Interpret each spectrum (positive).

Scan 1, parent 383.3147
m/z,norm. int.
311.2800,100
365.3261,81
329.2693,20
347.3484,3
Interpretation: The ion is C23H43O4+. A better scan would help confirm this. Much of the strong signal is not assigned to this ion. RT = 35.1 min

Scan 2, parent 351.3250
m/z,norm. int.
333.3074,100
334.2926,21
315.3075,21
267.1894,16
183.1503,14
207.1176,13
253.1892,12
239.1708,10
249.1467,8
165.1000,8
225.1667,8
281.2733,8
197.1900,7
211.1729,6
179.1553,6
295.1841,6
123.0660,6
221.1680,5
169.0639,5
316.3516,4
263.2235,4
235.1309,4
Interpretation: The ion is C23H43O2+. A better scan would help confirm this. Much of the strong signal is not assigned to this ion. RT = 34.3 min

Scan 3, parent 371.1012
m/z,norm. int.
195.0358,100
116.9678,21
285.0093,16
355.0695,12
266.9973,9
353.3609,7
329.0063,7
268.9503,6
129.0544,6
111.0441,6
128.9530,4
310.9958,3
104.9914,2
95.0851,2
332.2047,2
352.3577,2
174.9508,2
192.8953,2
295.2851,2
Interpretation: Low-mass fragments fit 129.0544 C6H9O3+, 111.0441 C6H7O2+. RT = 34.5 min

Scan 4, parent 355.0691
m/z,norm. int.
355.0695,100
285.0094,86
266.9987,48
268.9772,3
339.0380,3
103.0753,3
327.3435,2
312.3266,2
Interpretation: Reads as siloxane background ion. RT = 34.1 min

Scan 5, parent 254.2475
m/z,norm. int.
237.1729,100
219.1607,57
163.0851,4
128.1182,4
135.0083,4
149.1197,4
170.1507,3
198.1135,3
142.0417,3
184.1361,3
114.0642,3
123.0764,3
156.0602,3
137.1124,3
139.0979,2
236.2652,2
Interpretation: The ion is C16H32NO+. A better scan would help confirm this. Much of the strong signal is not assigned to this ion. RT = 34.5 min

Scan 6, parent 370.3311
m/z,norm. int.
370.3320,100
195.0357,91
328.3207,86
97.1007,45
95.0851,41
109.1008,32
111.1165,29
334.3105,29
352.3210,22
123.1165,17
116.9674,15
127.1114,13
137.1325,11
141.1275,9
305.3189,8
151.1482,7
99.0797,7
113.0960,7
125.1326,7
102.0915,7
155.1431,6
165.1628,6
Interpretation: C22H44NO3+; most likely C22H43NO3 as [M+H]+. No structure assigned. RT = 33.5 min.
Ranked candidates for C22H43NO3 [M+H]+: 2-acetamidoicosanoic acid, CCCCCCCCCCCCCCCCCCC(NC(C)=O)C(=O)O 0.19; something else 0.81

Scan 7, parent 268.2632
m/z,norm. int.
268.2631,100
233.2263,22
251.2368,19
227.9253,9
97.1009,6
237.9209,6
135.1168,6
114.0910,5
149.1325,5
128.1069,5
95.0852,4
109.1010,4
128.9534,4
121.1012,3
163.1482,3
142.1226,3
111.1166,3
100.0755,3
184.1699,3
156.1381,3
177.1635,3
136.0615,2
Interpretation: Peaks explained: 251.2368 C17H31O+, 233.2263 C17H29+, 135.1168 C10H15+, 97.1009 C7H13+. Tentatively the lipid FA 17:1 amide (C17H33NO, [M+H]+). RT = 33.6 min

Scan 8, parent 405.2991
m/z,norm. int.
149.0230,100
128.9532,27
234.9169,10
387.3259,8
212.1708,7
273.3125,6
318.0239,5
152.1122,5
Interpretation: Best ion formula, uncertain: C25H41O4+. A better scan would help confirm this. RT = 34.4 min

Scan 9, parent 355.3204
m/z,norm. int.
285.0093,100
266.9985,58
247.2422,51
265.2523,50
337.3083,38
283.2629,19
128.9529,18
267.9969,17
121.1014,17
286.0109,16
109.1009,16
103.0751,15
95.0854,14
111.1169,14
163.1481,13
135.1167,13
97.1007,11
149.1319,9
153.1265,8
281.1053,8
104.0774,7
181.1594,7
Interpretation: Main product ions: 337.3083 C22H41O2+, 283.2629 C18H35O2+, 265.2523 C18H33O+, 121.1014 C9H13+, 109.1009 C8H13+, 103.0751 C5H11O2+. The ion is C22H43O3+. RT = 33.0 min

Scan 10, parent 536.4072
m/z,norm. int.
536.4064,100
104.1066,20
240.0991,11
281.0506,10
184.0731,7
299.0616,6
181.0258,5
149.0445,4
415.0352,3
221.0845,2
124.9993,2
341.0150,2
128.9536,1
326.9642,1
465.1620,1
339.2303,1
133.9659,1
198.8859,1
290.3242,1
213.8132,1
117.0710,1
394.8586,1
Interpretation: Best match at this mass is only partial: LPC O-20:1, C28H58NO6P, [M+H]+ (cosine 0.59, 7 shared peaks). Low-mass fragments fit 149.0445 C5H9O5+, 104.1066 C5H14NO+. Commonly read as 104.1066 (choline), though other structures fit. RT = 32.7 min

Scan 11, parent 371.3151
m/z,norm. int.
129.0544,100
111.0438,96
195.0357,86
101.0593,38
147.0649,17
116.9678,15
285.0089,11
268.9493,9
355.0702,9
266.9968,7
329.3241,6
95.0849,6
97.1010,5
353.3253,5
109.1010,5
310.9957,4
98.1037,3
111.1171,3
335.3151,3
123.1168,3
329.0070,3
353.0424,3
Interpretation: [M+H]+ of C22H42O4, probably Di(2-ethylhexyl) adipate, CCCCC(CC)COC(=O)CCCCC(=O)OCC(CC)CCCC. RT = 33.3 min.
Ranked candidates for C22H42O4 [M+H]+: Di(2-ethylhexyl) adipate, CCCCC(CC)COC(=O)CCCCC(=O)OCC(CC)CCCC 0.78; Dioctyl adipate, CCCCCCCCOC(=O)CCCCC(=O)OCCCCCCCC 0.05; something else 0.17

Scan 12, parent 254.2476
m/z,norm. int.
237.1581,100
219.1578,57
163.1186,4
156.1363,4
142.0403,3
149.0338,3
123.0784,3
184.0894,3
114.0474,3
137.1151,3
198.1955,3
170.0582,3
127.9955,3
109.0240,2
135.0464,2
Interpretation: The ion is C16H32NO+. A better scan would help confirm this. Much of the strong signal is not assigned to this ion. RT = 33.5 min

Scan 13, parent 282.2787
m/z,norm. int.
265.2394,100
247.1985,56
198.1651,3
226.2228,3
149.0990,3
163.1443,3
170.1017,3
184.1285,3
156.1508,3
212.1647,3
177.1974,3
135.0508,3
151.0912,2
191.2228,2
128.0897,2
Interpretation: The ion is C18H36NO+. A better scan would help confirm this. RT = 34.5 min

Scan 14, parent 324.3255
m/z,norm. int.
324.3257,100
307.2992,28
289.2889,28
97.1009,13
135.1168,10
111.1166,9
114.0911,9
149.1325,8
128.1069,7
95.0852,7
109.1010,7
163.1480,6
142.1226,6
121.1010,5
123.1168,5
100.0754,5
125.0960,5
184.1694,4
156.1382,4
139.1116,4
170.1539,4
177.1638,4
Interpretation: C21H42NO+; most likely C21H41NO as [M+H]+. No structure assigned. Class: Fatty Acyls. RT = 34.7 min

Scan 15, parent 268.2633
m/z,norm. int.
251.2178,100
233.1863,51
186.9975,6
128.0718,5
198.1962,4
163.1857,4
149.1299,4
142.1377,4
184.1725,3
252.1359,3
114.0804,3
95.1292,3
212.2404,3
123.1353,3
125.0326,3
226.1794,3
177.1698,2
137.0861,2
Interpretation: Best ion formula, uncertain: C17H34NO+. A better scan would help confirm this. Much of the strong signal is not assigned to this ion. RT = 34.7 min

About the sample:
Species: Homo sapiens
Acquired on: LTQ Orbitrap Velos
Material: Calu-3 2B4 cells
Time: 7 hours
Treatment: MERS-CoV delta4b mutant infection
Method: lipidomics, positive mode
Study: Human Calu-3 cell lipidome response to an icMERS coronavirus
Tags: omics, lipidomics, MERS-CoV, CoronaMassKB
